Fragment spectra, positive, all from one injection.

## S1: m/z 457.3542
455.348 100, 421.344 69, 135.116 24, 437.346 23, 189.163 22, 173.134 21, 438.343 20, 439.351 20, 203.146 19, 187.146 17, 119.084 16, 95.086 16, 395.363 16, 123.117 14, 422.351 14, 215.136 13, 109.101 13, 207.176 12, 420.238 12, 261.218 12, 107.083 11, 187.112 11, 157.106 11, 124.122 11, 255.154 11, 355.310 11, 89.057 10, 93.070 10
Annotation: Small ions: 135.116 C10H15+, 123.117 C9H15+, 109.101 C8H13+, 95.086 C7H11+, 93.070 C7H9+. RT 8.5 min.

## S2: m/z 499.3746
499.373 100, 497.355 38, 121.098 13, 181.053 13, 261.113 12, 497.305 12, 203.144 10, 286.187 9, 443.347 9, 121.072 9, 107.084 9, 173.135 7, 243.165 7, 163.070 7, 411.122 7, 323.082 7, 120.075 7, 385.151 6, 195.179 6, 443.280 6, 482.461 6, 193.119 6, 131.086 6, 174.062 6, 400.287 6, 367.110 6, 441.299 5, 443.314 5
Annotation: Best ion formula, uncertain: C30H52NaO4+. RT 8.6 min.

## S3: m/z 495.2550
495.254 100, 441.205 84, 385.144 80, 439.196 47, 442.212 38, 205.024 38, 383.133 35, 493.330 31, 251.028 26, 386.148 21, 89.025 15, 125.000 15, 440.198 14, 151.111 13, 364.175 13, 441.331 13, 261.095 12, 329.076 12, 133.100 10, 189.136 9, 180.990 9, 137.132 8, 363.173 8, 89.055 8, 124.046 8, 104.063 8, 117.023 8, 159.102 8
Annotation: Small ions: 137.132 C10H17+, 133.100 C10H13+. RT 8.4 min.

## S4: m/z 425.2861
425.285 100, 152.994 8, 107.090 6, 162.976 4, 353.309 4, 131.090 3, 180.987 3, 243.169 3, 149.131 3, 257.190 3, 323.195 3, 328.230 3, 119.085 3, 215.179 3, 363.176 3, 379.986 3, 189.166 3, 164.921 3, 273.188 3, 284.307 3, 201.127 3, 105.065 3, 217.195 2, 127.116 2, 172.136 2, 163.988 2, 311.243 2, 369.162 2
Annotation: Small ions: 149.131 C11H17+, 119.085 C9H11+, 105.065 C3H9N2O2+. RT 8.5 min.

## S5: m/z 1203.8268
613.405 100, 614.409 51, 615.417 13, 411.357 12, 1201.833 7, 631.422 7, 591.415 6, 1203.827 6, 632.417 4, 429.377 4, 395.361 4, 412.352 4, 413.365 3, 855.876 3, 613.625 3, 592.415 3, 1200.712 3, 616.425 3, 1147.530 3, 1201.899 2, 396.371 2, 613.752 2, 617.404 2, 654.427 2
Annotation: Best ion formula, uncertain: C70H116NaO14+. A better scan would help confirm this. Some main peaks are unassigned, so the spectrum may be mixed. RT 8.3 min.

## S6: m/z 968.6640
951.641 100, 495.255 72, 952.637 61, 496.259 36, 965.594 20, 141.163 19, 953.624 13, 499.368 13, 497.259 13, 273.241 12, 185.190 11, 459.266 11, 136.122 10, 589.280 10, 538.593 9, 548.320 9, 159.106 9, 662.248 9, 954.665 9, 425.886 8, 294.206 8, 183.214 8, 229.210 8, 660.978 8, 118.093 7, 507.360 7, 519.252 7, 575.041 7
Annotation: Neutral losses: NH3 to 951.641. Small ions: 141.163 C10H21+. RT 8.4 min.

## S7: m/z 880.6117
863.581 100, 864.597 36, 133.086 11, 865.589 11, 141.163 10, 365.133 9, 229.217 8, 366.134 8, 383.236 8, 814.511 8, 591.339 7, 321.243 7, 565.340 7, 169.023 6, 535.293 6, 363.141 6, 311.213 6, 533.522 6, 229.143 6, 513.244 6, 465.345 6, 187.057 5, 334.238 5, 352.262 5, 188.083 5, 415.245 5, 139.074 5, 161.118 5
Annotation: Small ions: 169.023 C6H5N2O4+, 161.118 C8H17O3+, 141.163 C10H21+, 133.086 C6H13O3+. RT 8.4 min.

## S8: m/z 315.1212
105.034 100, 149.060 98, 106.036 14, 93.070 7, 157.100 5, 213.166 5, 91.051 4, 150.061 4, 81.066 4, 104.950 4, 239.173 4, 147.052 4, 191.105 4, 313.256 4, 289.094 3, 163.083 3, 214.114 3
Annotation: Tentatively Diethylene glycol dibenzoate, O=C(OCCOCCOC(=O)c1ccccc1)c1ccccc1 (C18H18O5, [M+H]+). Likely class: Benzene and substituted derivatives. A better scan would help confirm this. (p = 0.68). RT 8.6 min.
Peaks: 93.070: C7H9+ | 105.034: C7H5O+ | 149.060: C9H9O2+ (C9H10O3 lost) | 157.100: C12H13+ (C6H6O5 lost)
Possible structures for C18H18O5 [M+H]+ (probability): Diethylene glycol dibenzoate, O=C(OCCOCCOC(=O)c1ccccc1)c1ccccc1, p=0.68 | something else, p=0.32

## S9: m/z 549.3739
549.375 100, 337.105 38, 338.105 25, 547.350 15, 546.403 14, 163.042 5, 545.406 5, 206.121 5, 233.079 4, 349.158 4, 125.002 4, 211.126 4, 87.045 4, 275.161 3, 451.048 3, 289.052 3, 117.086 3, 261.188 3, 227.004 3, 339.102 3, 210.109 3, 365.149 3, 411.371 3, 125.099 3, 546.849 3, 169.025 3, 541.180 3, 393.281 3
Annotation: Best ion formula, uncertain: C30H54NaO7+. This ion alone may not settle the call. RT 8.3 min.

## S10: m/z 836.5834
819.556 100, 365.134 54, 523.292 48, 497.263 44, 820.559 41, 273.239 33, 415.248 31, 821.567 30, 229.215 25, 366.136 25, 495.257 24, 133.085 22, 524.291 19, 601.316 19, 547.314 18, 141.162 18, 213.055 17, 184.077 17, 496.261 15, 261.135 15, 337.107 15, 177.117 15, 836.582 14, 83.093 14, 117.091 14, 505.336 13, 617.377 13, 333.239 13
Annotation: Neutral losses: NH3 to 819.556. Small ions: 117.091 C6H13O2+. RT 8.5 min.

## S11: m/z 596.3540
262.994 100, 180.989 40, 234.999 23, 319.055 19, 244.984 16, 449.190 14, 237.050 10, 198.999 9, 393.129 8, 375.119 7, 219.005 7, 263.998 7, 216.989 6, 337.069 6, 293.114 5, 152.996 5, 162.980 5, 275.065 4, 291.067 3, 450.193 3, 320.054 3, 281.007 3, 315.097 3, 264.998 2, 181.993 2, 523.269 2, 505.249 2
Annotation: Best ion formula, uncertain: C28H55NO10P+. (p = 0.64). RT 8.5 min.
Peaks: 180.989: C4H6O6P+ | 198.999: C4H8O7P+ | 216.989: C7H6O6P+ | 219.005: C7H8O6P+ | 234.999: C7H8O7P+ | 237.050: C8H14O6P+ | 244.984: C8H6O7P+ | 262.994: C8H8O8P+ | 293.114: C12H22O6P+

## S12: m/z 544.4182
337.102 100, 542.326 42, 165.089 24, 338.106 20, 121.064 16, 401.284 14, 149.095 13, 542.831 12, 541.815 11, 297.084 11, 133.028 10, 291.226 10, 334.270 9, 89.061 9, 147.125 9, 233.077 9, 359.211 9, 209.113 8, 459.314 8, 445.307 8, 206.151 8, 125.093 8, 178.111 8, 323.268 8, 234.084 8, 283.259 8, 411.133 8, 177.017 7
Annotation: Best ion formula, uncertain: C30H58NO7+. Some main peaks are unassigned, so the spectrum may be mixed. RT 8.3 min.

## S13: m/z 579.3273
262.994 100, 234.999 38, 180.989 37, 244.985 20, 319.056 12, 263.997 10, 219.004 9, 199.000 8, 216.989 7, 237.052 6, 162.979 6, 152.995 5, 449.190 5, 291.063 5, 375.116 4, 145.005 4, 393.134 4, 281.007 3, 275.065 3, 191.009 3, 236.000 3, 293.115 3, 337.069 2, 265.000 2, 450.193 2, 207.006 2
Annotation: Best ion formula, uncertain: C28H52O10P+. (p = 0.67). RT 8.5 min.
Peaks: 152.995: C3H6O5P+ | 162.979: C4H4O5P+ | 180.989: C4H6O6P+ | 199.000: C4H8O7P+ | 216.989: C7H6O6P+ | 219.004: C7H8O6P+ | 234.999: C7H8O7P+ | 237.052: C8H14O6P+ | 244.985: C8H6O7P+ | 262.994: C8H8O8P+ | 449.190: C20H34O9P+ (C8H18O lost)

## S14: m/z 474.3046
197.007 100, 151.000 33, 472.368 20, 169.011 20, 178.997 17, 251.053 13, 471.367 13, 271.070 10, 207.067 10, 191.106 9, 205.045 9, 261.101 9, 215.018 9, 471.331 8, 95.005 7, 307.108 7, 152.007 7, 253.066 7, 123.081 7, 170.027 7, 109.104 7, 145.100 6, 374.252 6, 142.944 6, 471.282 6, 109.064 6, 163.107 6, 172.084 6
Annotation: Best ion formula, uncertain: C24H44NO8+. (p = 0.88). RT 8.3 min.
Peaks: 109.064: C7H9O+ | 123.081: C8H11O+ | 145.100: C11H13+ | 191.106: C12H15O2+ | 197.007: C8H5O6+ | 215.018: C8H7O7+ | 251.053: C12H11O6+ | 374.252: C19H36NO6+ (C5H8O2 lost)

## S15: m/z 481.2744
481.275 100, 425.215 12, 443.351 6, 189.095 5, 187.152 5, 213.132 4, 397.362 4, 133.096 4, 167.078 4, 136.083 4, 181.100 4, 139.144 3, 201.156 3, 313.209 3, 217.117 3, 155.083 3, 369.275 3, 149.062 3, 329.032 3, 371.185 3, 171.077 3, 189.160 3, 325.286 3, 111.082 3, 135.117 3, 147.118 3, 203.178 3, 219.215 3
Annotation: Best ion formula, uncertain: C24H42NaO8+. This ion alone may not settle the call. RT 8.6 min.

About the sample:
Organism: Homo sapiens
Instrument: maXis
Study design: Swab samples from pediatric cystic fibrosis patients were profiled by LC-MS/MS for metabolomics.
Clinical group: pediatric cystic fibrosis
Method: maXis LC-MS/MS
Study: Pediatric CF samples
